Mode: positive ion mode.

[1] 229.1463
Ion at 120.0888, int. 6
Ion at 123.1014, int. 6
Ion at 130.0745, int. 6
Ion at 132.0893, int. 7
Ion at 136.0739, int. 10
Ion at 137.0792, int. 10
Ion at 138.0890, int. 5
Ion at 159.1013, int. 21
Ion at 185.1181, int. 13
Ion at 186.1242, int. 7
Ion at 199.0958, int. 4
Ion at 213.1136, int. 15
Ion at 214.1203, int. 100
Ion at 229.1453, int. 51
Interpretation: Tentative formulas, best first: C13H17N4+ (43% of fragment height); C12H21O4+ (66% of fragment height). Retention 260 s.

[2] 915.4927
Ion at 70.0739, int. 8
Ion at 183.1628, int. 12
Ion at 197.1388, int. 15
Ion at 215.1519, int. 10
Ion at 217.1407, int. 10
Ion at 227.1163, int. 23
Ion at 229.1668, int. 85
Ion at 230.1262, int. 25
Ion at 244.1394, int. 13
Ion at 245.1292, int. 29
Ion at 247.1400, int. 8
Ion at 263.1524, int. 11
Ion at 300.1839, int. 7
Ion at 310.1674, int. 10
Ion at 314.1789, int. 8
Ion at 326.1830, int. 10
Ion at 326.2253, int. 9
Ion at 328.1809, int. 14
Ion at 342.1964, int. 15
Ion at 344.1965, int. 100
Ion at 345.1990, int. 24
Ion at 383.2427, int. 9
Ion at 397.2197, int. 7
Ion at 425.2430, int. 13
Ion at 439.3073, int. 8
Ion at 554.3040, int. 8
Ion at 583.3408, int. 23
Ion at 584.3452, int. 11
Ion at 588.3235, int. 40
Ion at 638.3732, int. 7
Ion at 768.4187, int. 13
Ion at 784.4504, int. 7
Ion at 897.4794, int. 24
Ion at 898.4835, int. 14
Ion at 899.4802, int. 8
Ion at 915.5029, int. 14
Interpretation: Mass differences fit H2O to 897.4794. Retention 261 s.

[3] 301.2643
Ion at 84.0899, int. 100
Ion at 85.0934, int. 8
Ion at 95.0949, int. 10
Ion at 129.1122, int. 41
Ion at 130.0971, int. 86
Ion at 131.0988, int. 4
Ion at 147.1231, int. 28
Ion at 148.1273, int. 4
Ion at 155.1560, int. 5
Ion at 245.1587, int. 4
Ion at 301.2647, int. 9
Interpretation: Unknown. Retention 244 s.

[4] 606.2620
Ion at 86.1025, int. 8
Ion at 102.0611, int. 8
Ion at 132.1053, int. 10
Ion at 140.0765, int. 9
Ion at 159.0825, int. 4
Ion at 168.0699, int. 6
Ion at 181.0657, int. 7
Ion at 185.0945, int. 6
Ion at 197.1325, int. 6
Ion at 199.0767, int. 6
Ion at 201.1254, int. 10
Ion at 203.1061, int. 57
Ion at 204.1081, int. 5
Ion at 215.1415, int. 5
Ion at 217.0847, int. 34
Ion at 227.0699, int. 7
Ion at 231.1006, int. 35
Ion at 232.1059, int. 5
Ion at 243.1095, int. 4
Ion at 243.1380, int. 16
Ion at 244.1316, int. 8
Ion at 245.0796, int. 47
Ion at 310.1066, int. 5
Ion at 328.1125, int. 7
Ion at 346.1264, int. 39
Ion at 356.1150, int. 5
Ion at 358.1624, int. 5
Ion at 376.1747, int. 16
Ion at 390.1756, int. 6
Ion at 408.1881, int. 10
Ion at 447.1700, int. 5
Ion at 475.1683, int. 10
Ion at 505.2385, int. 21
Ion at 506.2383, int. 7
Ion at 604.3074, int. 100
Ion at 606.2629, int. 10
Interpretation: Ion formula probably C24H40N5O13+. Retention 86 s.
Peak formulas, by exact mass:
  m/z 181.0657 C13H9O+
  m/z 197.1325 C15H17+
  m/z 199.0767 C13H11O2+
  m/z 201.1254 C9H17N2O3+
  m/z 203.1061 C13H15O2+
  m/z 227.0699 C14H11O3+
  m/z 231.1006 C14H15O3+
  m/z 243.1380 C16H19O2+
  m/z 346.1264 C13H20N3O8+
  m/z 358.1624 C15H24N3O7+
  m/z 506.2383 C21H36N3O11+
  m/z 606.2629 precursor

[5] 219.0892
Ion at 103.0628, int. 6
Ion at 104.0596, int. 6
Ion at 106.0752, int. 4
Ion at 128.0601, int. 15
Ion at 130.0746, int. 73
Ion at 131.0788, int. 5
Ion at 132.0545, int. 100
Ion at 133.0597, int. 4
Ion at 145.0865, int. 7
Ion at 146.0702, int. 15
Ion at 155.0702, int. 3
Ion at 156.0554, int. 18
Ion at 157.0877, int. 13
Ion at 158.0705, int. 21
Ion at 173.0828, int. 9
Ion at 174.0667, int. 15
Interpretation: Mass differences fit CH3NO to 174.0667. Tentative formulas, best first: C10H11N4O2+ (76% of fragment height). Retention 239 s.

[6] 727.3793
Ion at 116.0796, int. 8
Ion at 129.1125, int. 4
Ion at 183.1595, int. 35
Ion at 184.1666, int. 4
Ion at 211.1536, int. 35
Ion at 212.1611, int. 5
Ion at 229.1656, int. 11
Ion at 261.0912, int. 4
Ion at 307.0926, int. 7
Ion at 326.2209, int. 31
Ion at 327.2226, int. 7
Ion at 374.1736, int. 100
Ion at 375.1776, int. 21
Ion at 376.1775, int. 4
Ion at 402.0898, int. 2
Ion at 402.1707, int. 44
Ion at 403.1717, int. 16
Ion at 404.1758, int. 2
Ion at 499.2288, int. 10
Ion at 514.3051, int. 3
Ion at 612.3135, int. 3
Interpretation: Unassigned. Retention 295 s.

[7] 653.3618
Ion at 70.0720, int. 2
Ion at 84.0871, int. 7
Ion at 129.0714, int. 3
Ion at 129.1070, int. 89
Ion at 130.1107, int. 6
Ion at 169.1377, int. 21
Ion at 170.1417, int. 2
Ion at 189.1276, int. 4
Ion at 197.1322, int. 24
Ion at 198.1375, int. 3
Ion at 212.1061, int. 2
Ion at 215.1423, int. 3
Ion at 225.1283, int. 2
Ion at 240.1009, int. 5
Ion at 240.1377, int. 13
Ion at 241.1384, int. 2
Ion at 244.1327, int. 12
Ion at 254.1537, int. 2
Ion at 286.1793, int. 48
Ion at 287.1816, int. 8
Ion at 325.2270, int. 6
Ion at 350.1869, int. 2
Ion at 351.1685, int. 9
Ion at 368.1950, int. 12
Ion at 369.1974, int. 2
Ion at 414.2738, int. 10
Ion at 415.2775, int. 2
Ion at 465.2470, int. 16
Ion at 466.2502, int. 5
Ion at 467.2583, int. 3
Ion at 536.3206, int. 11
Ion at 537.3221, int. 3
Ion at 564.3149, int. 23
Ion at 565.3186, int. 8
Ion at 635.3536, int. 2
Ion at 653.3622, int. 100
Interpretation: C29H49N8O9+; most likely C29H48N8O9 as [M+H]+. No structure assigned. Class: Polypeptides. Retention 148 s.
Peak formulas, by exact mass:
  m/z 189.1276 C13H17O+
  m/z 197.1322 C15H17+
  m/z 240.1377 C16H18NO+
  m/z 536.3206 C25H42N7O6+
  m/z 564.3149 C26H42N7O7+ loss of C3H7NO2
  m/z 653.3622 precursor
Ranked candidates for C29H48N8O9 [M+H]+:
  CC(NC(=O)C(NC(=O)C1CCCN1C(=O)C(CCCCN)NC(=O)C(CCC(N)=O)NC(=O)C1CCC(=O)N1)C(C)C)C(=O)O (in silico) (14%)
  not listed (86%)

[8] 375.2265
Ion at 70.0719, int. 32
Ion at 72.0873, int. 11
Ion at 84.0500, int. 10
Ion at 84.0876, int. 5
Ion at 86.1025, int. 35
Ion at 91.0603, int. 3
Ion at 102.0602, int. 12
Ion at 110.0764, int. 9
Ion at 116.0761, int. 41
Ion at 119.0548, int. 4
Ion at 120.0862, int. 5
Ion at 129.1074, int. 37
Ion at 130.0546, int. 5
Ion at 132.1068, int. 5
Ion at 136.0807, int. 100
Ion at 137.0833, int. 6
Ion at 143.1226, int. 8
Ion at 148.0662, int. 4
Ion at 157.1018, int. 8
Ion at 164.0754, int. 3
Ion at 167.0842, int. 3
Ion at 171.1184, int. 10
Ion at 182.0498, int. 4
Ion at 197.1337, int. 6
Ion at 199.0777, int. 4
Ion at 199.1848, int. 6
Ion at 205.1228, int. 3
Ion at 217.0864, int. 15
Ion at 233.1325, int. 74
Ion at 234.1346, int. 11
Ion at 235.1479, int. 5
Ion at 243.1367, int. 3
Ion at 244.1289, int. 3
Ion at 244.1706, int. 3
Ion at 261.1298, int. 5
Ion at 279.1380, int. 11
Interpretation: Ion formula probably C16H31N4O6+. The call may need more than this one scan. Much of the strong signal is not assigned to this ion. Retention 156 s.

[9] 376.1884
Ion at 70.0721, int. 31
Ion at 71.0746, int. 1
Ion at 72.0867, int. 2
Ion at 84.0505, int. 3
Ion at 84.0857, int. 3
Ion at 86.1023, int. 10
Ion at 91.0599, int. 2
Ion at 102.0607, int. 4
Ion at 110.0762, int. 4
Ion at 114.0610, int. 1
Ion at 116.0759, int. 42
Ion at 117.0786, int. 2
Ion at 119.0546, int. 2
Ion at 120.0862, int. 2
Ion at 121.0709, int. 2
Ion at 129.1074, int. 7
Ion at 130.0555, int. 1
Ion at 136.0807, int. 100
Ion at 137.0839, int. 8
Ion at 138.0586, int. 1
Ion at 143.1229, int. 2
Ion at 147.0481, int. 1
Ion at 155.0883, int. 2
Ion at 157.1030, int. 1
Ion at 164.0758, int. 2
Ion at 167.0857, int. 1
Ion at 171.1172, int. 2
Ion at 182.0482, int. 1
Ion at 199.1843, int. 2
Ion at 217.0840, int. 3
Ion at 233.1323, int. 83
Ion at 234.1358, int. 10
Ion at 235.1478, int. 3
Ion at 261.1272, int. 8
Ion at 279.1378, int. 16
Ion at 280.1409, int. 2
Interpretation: Ion formula C19H26N3O5+; adduct and structure open. Much of the strong signal is not assigned to this ion. Retention 157 s.

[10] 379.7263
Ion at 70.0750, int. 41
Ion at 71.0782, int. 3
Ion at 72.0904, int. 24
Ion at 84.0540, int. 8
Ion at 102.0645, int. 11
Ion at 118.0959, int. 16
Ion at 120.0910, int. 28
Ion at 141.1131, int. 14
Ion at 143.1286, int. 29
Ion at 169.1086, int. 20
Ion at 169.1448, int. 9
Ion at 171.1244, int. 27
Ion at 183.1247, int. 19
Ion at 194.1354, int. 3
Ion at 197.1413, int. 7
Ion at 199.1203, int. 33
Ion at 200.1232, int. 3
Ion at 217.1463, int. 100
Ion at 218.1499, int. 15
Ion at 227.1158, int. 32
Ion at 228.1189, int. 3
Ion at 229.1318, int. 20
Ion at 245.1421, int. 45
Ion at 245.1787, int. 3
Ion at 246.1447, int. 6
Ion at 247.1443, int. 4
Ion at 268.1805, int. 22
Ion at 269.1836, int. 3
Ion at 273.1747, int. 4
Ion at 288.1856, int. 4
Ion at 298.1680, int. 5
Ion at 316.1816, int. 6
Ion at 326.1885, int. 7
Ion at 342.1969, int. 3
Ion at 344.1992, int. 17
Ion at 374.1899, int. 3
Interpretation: Unassigned. Retention 209 s.

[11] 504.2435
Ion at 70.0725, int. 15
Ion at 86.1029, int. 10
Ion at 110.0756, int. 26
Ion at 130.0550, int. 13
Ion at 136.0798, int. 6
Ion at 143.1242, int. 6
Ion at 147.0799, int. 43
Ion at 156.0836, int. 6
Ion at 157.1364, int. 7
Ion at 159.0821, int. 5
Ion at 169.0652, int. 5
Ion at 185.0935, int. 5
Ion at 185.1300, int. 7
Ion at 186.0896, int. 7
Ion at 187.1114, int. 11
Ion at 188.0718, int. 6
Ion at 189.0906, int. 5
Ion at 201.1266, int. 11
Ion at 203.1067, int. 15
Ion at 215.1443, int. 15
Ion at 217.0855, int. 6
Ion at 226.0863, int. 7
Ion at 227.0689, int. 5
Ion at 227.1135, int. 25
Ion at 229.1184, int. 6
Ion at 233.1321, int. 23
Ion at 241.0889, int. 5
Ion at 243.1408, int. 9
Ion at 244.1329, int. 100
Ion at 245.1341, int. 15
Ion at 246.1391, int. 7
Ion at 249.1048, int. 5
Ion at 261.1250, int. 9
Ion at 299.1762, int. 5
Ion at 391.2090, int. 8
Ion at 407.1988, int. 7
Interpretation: Tentative formulas, best first: C23H38NO11+ (74% of fragment height). Retention 91 s.

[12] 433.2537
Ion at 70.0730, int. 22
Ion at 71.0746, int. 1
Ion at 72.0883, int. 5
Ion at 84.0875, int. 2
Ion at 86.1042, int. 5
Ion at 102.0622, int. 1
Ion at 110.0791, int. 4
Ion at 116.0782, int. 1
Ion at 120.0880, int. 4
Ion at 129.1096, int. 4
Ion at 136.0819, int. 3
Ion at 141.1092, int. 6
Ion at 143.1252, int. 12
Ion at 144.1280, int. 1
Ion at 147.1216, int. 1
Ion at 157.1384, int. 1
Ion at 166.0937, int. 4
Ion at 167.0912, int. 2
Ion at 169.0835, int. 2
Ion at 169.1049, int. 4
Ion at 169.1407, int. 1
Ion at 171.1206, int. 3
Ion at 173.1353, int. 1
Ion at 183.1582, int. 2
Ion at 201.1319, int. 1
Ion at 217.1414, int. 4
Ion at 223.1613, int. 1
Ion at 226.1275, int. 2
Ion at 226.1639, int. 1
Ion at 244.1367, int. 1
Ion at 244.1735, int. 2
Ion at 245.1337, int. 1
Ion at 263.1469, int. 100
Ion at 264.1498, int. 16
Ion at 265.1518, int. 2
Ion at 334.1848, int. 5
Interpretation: Ion formula probably C20H37N2O8+. This ion alone may not settle the call. Retention 187 s.
Peak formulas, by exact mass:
  m/z 263.1469 C12H23O6+
  m/z 334.1848 C15H28NO7+ loss of C5H9NO

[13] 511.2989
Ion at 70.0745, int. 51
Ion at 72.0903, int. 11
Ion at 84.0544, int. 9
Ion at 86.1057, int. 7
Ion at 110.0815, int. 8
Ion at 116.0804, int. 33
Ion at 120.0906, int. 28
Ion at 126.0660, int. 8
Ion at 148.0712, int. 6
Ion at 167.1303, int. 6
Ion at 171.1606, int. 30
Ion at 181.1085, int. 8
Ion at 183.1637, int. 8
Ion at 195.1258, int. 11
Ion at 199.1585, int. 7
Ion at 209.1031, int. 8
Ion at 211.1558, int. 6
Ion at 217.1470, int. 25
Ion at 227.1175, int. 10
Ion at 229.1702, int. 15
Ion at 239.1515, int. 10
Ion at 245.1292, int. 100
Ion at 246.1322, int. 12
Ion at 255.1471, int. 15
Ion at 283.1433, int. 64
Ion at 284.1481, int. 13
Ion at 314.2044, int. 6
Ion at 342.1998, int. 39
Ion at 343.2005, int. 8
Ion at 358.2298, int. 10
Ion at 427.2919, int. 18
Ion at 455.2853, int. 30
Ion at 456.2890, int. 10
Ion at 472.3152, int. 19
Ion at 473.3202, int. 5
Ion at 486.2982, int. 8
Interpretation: No annotation. Retention 230 s.

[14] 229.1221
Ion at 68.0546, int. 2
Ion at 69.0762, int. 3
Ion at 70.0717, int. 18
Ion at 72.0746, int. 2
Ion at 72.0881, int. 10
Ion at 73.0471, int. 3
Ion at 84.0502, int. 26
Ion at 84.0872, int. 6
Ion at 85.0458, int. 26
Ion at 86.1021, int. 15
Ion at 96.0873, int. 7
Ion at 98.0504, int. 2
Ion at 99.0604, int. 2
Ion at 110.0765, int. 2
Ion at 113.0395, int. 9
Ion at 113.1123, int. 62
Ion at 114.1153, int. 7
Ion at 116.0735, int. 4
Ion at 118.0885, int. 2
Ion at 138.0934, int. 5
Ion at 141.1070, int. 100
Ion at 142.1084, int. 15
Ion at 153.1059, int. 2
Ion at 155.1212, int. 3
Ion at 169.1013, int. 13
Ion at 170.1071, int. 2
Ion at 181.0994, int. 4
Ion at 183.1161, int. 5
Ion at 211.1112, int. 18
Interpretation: Mass differences fit H2O to 211.1112, C2H4O2 to 169.1013. Retention 77 s.

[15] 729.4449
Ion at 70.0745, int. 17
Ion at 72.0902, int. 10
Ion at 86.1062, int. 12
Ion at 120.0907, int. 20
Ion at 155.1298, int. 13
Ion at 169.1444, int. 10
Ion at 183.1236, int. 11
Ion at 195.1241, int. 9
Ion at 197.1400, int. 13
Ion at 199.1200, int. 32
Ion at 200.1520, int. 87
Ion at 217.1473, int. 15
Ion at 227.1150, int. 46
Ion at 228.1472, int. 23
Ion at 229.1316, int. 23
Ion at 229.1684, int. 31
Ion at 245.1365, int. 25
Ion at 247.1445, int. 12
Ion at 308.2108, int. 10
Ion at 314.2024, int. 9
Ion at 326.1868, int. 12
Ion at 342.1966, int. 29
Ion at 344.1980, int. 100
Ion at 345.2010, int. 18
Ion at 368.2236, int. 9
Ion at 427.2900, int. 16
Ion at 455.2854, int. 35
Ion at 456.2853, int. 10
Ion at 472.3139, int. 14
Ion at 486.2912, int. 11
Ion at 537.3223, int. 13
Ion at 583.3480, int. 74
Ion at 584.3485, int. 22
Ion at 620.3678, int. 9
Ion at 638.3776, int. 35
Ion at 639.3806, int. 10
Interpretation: Mass differences fit C3H9NO2 to 638.3776. Retention 248 s.

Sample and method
Organism or sample type: Staphylococcus aureus
Mass spectrometer: maXis
Preparation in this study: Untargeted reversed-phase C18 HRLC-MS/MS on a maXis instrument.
Method: RP-C18 untargeted LC-MS/MS, maXis
Medium: RPMI
Data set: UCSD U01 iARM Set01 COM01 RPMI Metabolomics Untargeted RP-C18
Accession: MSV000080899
